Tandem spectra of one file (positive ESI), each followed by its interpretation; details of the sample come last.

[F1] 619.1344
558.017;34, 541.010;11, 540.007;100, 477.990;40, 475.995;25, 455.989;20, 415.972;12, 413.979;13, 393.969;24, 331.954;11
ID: Tentative composition C22H28N8NaO8S2+. Some main peaks are unassigned, so the spectrum may be mixed. Elutes at 83 s.

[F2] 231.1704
173.081;5, 158.930;7, 144.102;7 <C7H14NO2+ loss of C4H9NO>, 110.070;8, 86.096;82 <C5H12N+>, 85.028;100 <C4H5O2+>, 84.959;12, 84.079;5
ID: Likely formula C11H22N2O3 ([M+H]+, ion C11H23N2O3+). Class: Carboxylic acids and derivatives. Elutes at 43 s.
Candidates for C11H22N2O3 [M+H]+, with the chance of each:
- H-Ile-Val-OH, CCC(C)C(N)C(=O)NC(C(=O)O)C(C)C 0.11
- Leucylvaline, CC(C)CC(N)C(=O)NC(C(=O)O)C(C)C 0.05
- other 0.84

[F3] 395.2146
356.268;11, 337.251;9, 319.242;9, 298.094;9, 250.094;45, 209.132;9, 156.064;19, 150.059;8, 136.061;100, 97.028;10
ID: By mass alone: 136.061 C5H6N5+. No confident formula. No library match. Elutes at 246 s.

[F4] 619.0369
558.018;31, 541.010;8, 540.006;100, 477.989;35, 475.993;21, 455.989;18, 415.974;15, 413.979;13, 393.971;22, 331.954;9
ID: Reads as inorganic or metal-containing ion. Elutes at 222 s.

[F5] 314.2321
314.228;17, 255.160;18, 171.142;8, 153.127;8 <C10H17O+>, 150.065;5, 149.058;5, 144.103;12, 135.118;10, 86.030;8, 85.028;100 <C4H5O2+>
ID: The ion is C17H32NO4+. A better scan would help confirm this. Elutes at 272 s.

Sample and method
Sample origin: Acinonyx jubatus
Mass spectrometer: maXis
Sample: treatment: Special Beef diet; health: unhealthy (liver necrosis syndrome or other condition); material: feces
Title: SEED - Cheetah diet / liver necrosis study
